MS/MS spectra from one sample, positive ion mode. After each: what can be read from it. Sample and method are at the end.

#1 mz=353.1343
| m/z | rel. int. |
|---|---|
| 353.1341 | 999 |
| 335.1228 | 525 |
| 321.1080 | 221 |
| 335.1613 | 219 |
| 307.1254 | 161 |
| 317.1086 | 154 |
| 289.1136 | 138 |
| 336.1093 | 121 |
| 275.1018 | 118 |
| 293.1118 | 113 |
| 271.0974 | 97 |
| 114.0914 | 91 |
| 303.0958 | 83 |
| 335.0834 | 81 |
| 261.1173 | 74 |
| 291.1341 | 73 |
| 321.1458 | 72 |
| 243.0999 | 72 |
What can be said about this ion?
Best ion formula, uncertain: C16H21N2O7+. Retention 160 s.

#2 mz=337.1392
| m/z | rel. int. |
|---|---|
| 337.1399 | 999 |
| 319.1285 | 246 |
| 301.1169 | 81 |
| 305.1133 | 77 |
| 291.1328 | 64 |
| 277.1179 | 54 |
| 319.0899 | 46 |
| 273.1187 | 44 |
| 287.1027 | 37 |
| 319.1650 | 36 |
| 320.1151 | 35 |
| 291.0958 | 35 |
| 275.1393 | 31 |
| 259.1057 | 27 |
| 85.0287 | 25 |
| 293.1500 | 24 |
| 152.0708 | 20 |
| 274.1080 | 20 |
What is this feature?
Likely formula C16H20N2O6 ([M+H]+, ion C16H21N2O6+). Retention 145 s.
Annotated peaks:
  85.0287 C4H5O2+
  152.0708 C8H10NO2+
  259.1057 C11H17NO6+•
  274.1080 C15H16NO4+
  275.1393 C15H19N2O3+
  277.1179 C14H17N2O4+
  287.1027 C15H15N2O4+
  293.1500 C15H21N2O4+
  305.1133 C15H17N2O5+
  319.1285 C16H19N2O5+
  337.1399 C16H21N2O6+ precursor

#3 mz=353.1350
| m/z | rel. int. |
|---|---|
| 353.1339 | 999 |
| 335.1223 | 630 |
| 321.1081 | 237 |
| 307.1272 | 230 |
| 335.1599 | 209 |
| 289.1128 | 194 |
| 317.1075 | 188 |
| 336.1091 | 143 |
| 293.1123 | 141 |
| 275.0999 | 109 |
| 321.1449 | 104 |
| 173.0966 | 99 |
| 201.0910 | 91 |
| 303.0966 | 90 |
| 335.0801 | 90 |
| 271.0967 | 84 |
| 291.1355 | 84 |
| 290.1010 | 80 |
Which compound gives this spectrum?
Best ion formula, uncertain: C16H21N2O7+. Retention 166 s.

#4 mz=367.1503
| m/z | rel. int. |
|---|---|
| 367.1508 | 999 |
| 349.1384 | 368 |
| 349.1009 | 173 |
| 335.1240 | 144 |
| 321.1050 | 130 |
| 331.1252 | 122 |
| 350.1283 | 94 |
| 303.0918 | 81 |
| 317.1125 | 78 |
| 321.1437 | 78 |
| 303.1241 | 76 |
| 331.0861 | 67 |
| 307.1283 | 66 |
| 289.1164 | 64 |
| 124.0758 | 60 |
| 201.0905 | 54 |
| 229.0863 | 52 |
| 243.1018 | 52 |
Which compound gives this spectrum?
Best ion formula, uncertain: C17H23N2O7+. Another ion of the same compound would help confirm this. Retention 155 s.
Annotated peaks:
  124.0758 C7H10NO+
  201.0905 C13H13O2+
  229.0863 C14H13O3+
  243.1018 C15H15O3+
  289.1164 C12H19NO7+•
  307.1283 C15H19N2O5+
  317.1125 C16H17N2O5+
  321.1437 C16H21N2O5+
  335.1240 C16H19N2O6+
  367.1508 C17H23N2O7+ precursor

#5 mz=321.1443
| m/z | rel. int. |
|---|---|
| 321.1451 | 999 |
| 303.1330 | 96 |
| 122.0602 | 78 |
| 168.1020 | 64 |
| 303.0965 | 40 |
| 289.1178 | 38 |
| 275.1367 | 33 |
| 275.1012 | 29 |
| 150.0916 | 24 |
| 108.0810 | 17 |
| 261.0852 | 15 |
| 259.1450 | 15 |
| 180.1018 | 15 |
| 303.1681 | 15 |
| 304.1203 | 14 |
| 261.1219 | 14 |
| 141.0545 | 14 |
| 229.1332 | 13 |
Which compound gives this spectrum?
Ion formula C16H21N2O5+; adduct and structure open. Retention 143 s.
Annotated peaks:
  108.0810 C7H10N+
  122.0602 C7H8NO+
  141.0545 C7H9O3+
  150.0916 C9H12NO+
  168.1020 C9H14NO2+
  180.1018 C10H14NO2+
  229.1332 C14H17N2O+
  259.1450 C15H19N2O2+
  289.1178 C15H17N2O4+
  321.1451 C16H21N2O5+ precursor

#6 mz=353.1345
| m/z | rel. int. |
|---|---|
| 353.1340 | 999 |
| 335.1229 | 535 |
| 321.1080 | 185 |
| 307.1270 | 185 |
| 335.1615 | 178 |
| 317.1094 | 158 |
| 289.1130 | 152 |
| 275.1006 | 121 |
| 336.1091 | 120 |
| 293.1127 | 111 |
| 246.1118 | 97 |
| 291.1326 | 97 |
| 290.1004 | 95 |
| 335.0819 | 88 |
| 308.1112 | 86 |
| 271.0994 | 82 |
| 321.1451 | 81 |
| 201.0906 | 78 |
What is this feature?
Best ion formula, uncertain: C16H21N2O7+. Retention 154 s.
Annotated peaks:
  201.0906 C13H13O2+
  275.1006 C11H17NO7+•
  293.1127 C14H17N2O5+
  321.1080 C15H17N2O6+
  335.1229 C16H19N2O6+
  336.1091 C16H18NO7+
  353.1340 C16H21N2O7+ precursor

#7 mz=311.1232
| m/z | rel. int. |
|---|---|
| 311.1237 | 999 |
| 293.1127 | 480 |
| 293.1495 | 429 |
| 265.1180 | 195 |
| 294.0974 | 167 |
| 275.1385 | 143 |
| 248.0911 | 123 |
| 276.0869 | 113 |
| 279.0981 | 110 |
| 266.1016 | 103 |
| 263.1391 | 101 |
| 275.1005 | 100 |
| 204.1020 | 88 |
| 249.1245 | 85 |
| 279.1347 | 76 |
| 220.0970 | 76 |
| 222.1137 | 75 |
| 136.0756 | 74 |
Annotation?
Likely formula C14H18N2O6 ([M+H]+, ion C14H19N2O6+). Retention 146 s.
Annotated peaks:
  136.0756 C8H10NO+
  204.1020 C12H14NO2+
  220.0970 C12H14NO3+
  222.1137 C12H16NO3+
  248.0911 C13H14NO4+
  249.1245 C13H17N2O3+
  265.1180 C13H17N2O4+
  276.0869 C14H14NO5+
  279.0981 C13H15N2O5+
  293.1127 C14H17N2O5+
  294.0974 C14H16NO6+
  311.1237 C14H19N2O6+ precursor

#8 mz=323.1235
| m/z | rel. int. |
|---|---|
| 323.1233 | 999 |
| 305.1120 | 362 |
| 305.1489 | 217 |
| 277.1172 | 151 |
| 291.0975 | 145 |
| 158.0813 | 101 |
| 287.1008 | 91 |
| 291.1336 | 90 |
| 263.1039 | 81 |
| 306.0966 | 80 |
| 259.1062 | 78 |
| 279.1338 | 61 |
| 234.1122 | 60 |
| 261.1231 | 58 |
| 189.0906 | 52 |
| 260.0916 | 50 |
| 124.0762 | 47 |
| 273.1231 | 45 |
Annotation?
Ion formula C15H19N2O6+; adduct and structure open. Retention 155 s.

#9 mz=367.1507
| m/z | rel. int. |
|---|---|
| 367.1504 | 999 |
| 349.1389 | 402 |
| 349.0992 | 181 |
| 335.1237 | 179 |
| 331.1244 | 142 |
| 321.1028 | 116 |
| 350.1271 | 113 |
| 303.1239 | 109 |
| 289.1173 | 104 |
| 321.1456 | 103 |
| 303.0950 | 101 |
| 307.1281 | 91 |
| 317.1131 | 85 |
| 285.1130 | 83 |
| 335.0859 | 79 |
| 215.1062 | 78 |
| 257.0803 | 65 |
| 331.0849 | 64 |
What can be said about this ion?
Best ion formula, uncertain: C17H23N2O7+. Retention 165 s.
Annotated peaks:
  215.1062 C14H15O2+
  257.0803 C15H13O4+
  307.1281 C15H19N2O5+
  317.1131 C16H17N2O5+
  321.1456 C16H21N2O5+
  335.1237 C16H19N2O6+
  349.1389 C17H21N2O6+
  367.1504 C17H23N2O7+ precursor

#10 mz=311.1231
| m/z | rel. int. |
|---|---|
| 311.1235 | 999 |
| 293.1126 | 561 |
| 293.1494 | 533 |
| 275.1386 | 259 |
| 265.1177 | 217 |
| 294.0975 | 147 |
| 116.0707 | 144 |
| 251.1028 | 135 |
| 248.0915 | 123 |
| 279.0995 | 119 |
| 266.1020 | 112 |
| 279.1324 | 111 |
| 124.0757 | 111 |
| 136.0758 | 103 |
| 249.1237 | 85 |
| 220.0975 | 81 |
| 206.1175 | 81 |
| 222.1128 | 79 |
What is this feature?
[M+H]+ of C14H18N2O6; a weak lead is NC(=O)CCC(NC(Cc1ccc(O)cc1)C(=O)O)C(=O)O or something close to it. Likely class: Carboxylic acids and derivatives. Retention 153 s.
Annotated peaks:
  116.0707 C5H10NO2+
  124.0757 C7H10NO+
  136.0758 C8H10NO+
  206.1175 C12H16NO2+
  220.0975 C12H14NO3+
  222.1128 C12H16NO3+
  248.0915 C13H14NO4+
  249.1237 C13H17N2O3+
  251.1028 C12H15N2O4+
  265.1177 C13H17N2O4+
  266.1020 C13H16NO5+
  293.1126 C14H17N2O5+
  294.0975 C14H16NO6+
  311.1235 C14H19N2O6+ precursor

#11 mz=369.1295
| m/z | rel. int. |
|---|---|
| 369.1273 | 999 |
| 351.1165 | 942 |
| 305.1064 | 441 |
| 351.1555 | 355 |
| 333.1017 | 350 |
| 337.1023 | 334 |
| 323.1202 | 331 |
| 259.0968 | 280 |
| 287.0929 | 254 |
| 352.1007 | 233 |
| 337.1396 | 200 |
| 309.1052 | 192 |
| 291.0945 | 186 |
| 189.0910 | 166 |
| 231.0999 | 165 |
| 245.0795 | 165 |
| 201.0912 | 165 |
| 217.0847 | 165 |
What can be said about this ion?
Ion formula C16H21N2O8+; adduct and structure open. This scan alone may not settle the call. Retention 154 s.

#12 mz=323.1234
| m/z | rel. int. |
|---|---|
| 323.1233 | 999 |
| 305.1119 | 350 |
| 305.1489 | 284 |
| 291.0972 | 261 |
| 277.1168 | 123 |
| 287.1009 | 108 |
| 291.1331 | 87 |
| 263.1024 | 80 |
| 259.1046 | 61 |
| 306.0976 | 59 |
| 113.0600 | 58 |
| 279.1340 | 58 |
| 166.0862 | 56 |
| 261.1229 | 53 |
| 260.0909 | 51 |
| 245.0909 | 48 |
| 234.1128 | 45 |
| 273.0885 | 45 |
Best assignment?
Ion formula C15H19N2O6+; adduct and structure open. Retention 161 s.

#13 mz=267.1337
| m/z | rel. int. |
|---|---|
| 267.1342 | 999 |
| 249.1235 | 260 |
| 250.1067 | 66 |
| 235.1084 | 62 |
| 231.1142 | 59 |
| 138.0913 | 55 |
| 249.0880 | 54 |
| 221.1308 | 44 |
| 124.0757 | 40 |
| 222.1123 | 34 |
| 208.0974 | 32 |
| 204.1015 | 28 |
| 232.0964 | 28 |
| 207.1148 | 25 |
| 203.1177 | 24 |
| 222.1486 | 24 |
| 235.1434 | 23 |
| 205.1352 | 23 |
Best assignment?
Likely formula C13H18N2O4 ([M+H]+, ion C13H19N2O4+). Retention 146 s.
Annotated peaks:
  124.0757 C7H10NO+
  138.0913 C8H12NO+
  203.1177 C12H15N2O+
  204.1015 C12H14NO2+
  208.0974 C11H14NO3+
  222.1123 C12H16NO3+
  232.0964 C13H14NO3+
  235.1084 C12H15N2O3+
  249.1235 C13H17N2O3+
  267.1342 C13H19N2O4+ precursor

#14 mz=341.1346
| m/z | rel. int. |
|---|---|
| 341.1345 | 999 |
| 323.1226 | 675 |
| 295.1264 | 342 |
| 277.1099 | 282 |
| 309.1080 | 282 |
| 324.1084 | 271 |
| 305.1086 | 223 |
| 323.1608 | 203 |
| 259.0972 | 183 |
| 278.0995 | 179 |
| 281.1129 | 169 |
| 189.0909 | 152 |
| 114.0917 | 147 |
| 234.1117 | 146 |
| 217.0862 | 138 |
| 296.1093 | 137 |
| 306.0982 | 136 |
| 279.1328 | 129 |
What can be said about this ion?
Ion formula C15H21N2O7+; adduct and structure open. This scan alone may not settle the call. Retention 157 s.
Annotated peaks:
  114.0917 C6H12NO+
  189.0909 C12H13O2+
  217.0862 C13H13O3+
  281.1129 C13H17N2O5+
  306.0982 C15H16NO6+
  309.1080 C14H17N2O6+
  324.1084 C15H18NO7+
  341.1345 C15H21N2O7+ precursor

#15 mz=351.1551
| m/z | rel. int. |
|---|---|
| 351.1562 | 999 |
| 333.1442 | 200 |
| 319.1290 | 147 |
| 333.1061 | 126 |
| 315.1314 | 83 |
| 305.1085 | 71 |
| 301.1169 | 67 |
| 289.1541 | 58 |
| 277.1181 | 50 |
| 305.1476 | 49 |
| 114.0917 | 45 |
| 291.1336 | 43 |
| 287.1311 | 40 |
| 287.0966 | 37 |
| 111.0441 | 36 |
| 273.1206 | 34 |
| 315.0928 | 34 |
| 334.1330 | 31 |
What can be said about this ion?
Best ion formula, uncertain: C17H23N2O6+. Retention 160 s.
Annotated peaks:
  111.0441 C6H7O2+
  114.0917 C6H12NO+
  273.1206 C12H19NO6+•
  277.1181 C14H17N2O4+
  289.1541 C16H21N2O3+
  291.1336 C15H19N2O4+
  319.1290 C16H19N2O5+
  333.1442 C17H21N2O5+
  351.1562 C17H23N2O6+ precursor

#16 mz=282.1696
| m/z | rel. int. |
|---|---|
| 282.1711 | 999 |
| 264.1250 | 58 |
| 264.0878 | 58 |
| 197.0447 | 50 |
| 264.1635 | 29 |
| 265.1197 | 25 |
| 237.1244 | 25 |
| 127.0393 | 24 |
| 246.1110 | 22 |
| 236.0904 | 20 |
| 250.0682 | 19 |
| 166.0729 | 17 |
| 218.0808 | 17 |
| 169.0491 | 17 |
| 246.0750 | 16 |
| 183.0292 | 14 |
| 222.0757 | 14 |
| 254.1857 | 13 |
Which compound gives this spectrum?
Ion formula C15H24NO4+; adduct and structure open. This scan alone may not settle the call. Retention 144 s.

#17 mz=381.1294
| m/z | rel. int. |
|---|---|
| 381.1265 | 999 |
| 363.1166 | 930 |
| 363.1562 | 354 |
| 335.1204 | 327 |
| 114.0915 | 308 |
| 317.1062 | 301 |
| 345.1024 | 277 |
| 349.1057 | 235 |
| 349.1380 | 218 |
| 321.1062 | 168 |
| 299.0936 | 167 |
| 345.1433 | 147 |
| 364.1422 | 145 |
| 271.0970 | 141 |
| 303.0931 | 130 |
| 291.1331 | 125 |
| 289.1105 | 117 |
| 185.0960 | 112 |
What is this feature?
Low-mass fragments fit 114.0915 C6H12NO+. Retention 162 s.

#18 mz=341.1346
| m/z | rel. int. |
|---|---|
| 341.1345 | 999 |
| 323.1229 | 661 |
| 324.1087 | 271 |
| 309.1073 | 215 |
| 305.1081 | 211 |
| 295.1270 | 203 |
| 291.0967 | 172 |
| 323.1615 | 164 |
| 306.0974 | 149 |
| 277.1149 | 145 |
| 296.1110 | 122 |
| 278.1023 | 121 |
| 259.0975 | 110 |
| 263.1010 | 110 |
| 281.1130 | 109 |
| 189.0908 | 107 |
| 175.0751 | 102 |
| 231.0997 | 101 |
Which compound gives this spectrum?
Ion formula C15H21N2O7+; adduct and structure open. Another ion of the same compound would help confirm this. Retention 144 s.
Annotated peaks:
  175.0751 C11H11O2+
  189.0908 C12H13O2+
  278.1023 C14H16NO5+
  281.1130 C13H17N2O5+
  306.0974 C15H16NO6+
  324.1087 C15H18NO7+
  341.1345 C15H21N2O7+ precursor

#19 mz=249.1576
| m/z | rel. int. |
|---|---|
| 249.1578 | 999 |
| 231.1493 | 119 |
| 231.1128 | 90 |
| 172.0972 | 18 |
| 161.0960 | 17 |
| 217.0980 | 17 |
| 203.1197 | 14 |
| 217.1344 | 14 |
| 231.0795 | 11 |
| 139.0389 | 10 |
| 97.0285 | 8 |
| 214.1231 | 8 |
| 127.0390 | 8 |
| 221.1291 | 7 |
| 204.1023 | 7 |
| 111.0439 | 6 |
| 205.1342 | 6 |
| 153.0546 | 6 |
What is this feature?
Ion formula C12H22N2NaO2+; adduct and structure open. Another ion of the same compound would help confirm this. Retention 147 s.

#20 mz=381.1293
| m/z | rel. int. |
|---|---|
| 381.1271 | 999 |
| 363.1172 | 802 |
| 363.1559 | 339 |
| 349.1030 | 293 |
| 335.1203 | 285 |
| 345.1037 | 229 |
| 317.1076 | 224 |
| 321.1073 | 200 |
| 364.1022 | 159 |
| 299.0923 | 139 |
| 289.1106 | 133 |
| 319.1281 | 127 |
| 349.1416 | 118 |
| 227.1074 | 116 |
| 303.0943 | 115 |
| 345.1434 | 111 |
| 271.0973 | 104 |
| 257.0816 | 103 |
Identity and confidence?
Neutral losses: NH3 to 364.1022, CH4O to 349.1030, C2H4O2 to 321.1073. Retention 151 s.

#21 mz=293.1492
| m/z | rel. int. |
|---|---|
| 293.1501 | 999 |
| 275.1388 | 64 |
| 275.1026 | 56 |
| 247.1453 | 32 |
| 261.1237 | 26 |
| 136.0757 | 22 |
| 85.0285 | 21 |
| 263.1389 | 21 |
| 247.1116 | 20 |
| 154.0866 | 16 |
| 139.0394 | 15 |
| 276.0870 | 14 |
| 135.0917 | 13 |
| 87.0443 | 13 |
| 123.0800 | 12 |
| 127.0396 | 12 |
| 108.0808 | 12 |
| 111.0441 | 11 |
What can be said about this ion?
Best ion formula, uncertain: C15H21N2O4+. Retention 144 s.
Annotated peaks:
  85.0285 C4H5O2+
  87.0443 C4H7O2+
  108.0808 C7H10N+
  111.0441 C6H7O2+
  123.0800 C8H11O+
  127.0396 C6H7O3+
  135.0917 C8H11N2+
  136.0757 C8H10NO+
  139.0394 C7H7O3+
  154.0866 C8H12NO2+
  247.1453 C14H19N2O2+
  261.1237 C14H17N2O3+
  263.1389 C14H19N2O3+
  275.1388 C15H19N2O3+
  293.1501 C15H21N2O4+ precursor

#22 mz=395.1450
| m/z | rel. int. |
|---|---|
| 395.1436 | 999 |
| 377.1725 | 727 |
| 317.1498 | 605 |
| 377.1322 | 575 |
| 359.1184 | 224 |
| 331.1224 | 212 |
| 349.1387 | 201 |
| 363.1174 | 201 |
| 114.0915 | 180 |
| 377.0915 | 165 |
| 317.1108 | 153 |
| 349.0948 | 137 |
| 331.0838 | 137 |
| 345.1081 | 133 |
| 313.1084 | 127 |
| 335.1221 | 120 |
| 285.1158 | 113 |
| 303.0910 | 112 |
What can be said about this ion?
Best ion formula, uncertain: C18H23N2O8+. Retention 164 s.

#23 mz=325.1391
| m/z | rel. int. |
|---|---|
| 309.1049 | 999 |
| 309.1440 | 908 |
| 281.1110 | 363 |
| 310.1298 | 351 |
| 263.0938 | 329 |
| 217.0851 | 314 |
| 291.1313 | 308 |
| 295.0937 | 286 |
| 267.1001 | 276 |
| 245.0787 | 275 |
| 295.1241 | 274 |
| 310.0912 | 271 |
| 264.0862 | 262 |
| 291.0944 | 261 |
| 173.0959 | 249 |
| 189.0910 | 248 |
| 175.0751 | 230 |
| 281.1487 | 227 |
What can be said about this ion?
Ion formula C15H21N2O6+; adduct and structure open. This scan alone may not settle the call. Retention 149 s.

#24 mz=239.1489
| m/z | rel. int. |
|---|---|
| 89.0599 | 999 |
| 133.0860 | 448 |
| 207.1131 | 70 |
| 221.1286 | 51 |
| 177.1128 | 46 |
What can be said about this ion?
[M+H]+ of C10H22O6, probably pentaethylene glycol, OCCOCCOCCOCCOCCO. Likely class: Organooxygen compounds. Retention 144 s.
Annotated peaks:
  89.0599 C4H9O2+ (piece *CCOCCO)
  133.0860 C6H13O3+ (piece *CCOCCOCCO)
  177.1128 C8H17O4+ (piece *CCOCCOCCOCCO)
Structure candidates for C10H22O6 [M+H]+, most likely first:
  pentaethylene glycol, OCCOCCOCCOCCOCCO: 0.83
  none of these: 0.17

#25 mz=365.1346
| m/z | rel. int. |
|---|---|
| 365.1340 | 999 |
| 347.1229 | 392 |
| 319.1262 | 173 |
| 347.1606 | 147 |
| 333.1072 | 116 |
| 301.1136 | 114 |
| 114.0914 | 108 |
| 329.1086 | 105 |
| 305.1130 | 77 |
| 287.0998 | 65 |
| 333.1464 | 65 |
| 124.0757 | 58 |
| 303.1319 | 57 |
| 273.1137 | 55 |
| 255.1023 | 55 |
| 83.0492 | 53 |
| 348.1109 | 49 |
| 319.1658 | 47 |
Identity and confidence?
Best ion formula, uncertain: C17H21N2O7+. Another ion of the same compound would help confirm this. Retention 159 s.

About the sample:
Source given for the study: environmental samples
Acquired on: Q-Exactive
Study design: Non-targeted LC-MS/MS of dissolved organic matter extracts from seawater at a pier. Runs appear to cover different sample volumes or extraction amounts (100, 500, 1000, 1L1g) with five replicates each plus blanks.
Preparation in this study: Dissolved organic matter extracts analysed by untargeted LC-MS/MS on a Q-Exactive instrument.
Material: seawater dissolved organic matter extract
Method: Q-Exactive LC-MS/MS
Title: DOM Scripps Pier - 02162016
